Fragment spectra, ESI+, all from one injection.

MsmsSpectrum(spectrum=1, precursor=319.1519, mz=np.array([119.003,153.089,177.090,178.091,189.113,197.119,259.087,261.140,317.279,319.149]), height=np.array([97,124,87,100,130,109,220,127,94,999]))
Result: Ion formula probably C16H24NaO5+. The call may need more than this one scan. tR 4.9 min.

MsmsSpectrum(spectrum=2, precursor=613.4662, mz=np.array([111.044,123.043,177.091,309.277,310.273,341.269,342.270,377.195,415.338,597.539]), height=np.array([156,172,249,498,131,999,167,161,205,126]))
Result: Ion formula probably C35H65O8+. This ion alone may not settle the call. (p = 0.73). tR 9.2 min.
Assigned peaks: 111.044: C6H7O2+; 123.043: C7H7O2+; 177.091: C11H13O2+; 309.277: C20H37O2+; 341.269: C20H37O4+; 415.338: C24H47O5+ (loss of C11H18O3)

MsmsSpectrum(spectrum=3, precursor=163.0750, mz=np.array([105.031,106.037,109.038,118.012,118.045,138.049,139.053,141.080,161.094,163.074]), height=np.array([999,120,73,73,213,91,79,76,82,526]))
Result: Ion formula probably C10H11O2+. A better scan would help confirm this. (p = 0.87). tR 1.4 min.
Candidates for C10H10O2 [M+H]+, with the chance of each: Allyl benzoate, C=CCOC(=O)c1ccccc1: 0.15; Benzoylacetone, CC(=O)CC(=O)c1ccccc1: 0.09; 1-(7-methoxycyclohepta-1,3,4,6-tetraen-1-yl)ethanone, COC1=CC=C=CC=C1C(C)=O: 0.06; 1-hexa-1,3,5-triynoxybutan-2-ol, C#CC#CC#COCC(O)CC: 0.06; cyclopropyl benzoate, O=C(OC1CC1)c1ccccc1: 0.04; not listed: 0.60
Assigned peaks: 105.031: C7H5O+ (loss of C3H6O); 163.074: precursor

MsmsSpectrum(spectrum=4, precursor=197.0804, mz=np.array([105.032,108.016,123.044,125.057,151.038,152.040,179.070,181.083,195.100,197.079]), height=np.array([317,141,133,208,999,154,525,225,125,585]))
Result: Ion C10H13O4+, likely [M+H]+ of C10H12O4; structure open. (p = 0.70). tR 2.2 min.
Assigned peaks: 105.032: C7H5O+ (loss of C3H8O3); 123.044: C7H7O2+ (loss of C3H6O2); 125.057: C7H9O2+ (loss of C3H4O2); 151.038: C8H7O3+ (loss of C2H6O); 179.070: C10H11O3+ (loss of H2O); 197.079: precursor

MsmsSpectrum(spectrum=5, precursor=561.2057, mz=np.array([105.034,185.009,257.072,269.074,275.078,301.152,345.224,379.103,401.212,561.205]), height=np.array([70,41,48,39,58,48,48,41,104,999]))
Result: Ion formula probably C27H38KO10+. This ion alone may not settle the call. (p = 0.50). tR 5.7 min.
Assigned peaks: 105.034: C7H5O+; 185.009: C7H5O6+; 257.072: C17H14K+; 301.152: C17H26KO2+; 345.224: C18H33O6+; 379.103: C18H19O9+ (loss of C9H19KO); 401.212: C20H33O8+ (loss of C7H5KO2); 561.205: precursor

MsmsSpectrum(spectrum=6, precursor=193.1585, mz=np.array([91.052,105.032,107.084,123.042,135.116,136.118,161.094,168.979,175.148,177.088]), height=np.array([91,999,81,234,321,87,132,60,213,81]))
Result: Ion formula probably C13H21O+. A better scan would help confirm this. tR 4.7 min.

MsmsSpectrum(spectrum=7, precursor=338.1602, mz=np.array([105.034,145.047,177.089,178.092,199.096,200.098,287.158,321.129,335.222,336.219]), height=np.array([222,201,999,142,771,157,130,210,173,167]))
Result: Ion C17H24NO6+, likely [M+NH4]+ of C17H20O6; structure open. A better scan would help confirm this. (p = 0.72). tR 4.7 min.
Assigned peaks: 105.034: C7H5O+; 145.047: C6H9O4+ (loss of C11H15NO2); 177.089: C11H13O2+ (loss of C6H11NO4); 199.096: C10H15O4+ (loss of C7H9NO2); 321.129: C17H21O6+ (loss of NH3)

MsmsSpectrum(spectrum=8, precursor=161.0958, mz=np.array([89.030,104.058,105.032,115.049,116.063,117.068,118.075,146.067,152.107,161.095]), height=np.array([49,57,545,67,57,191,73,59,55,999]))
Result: Ion formula C11H13O+; adduct and structure open. A better scan would help confirm this. (p = 0.98). tR 4.7 min.
Candidates for C11H14O2 [M+H-H2O]+, with the chance of each: 4-tert-Butylbenzoic acid, CC(C)(C)c1ccc(C(=O)O)cc1: 0.30; not listed: 0.70
Assigned peaks: 105.032: C7H5O+ (loss of C4H8); 117.068: C9H9+ (loss of C2H4O); 161.095: precursor

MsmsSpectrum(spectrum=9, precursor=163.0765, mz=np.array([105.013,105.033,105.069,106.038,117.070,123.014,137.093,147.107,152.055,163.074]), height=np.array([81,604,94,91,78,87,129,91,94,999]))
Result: Ion formula probably C10H11O2+. May be an in-source fragment. tR 2.3 min.

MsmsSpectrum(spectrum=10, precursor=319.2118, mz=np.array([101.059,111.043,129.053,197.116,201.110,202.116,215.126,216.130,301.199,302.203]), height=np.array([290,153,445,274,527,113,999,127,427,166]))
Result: Ion C16H31O6+, likely [M+H]+ of C16H30O6; structure open. Likely class: Fatty Acyls. A better scan would help confirm this. (p = 0.85). tR 4.1 min.
Candidates for C16H30O6 [M+H]+, with the chance of each: bis(3-hydroxy-2,2-dimethylpropyl) hexanedioate, CC(C)(CO)COC(=O)CCCCC(=O)OCC(C)(C)CO: 0.17; bis(5-hydroxypentyl) hexanedioate, O=C(CCCCC(=O)OCCCCCO)OCCCCCO: 0.04; not listed: 0.79
Assigned peaks: 101.059: C5H9O2+; 111.043: C6H7O2+; 129.053: C6H9O3+ (loss of C10H22O3); 201.110: C10H17O4+ (loss of C6H14O2); 215.126: C11H19O4+ (loss of C5H12O2); 301.199: C16H29O5+ (loss of H2O)

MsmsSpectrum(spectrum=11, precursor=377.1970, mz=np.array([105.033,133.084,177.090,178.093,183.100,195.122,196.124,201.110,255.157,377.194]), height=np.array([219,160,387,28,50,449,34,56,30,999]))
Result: Ion formula probably C16H34NaO6S+. The call may need more than this one scan. (p = 0.56). tR 6.8 min.
Candidates for C16H34O6S [M+Na]+, with the chance of each: 2-(2-dodecoxyethoxy)ethyl hydrogen sulfate, CCCCCCCCCCCCOCCOCCOS(=O)(=O)O: 0.25; not listed: 0.75
Assigned peaks: 105.033: C7H5O+; 133.084: C6H13O3+; 177.090: C11H13O2+; 195.122: C8H19O5+ (loss of C8H15NaOS); 377.194: precursor

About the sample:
Organism or sample type: Homo sapiens
MS platform: maXis
This injection: material: skin swab
Title: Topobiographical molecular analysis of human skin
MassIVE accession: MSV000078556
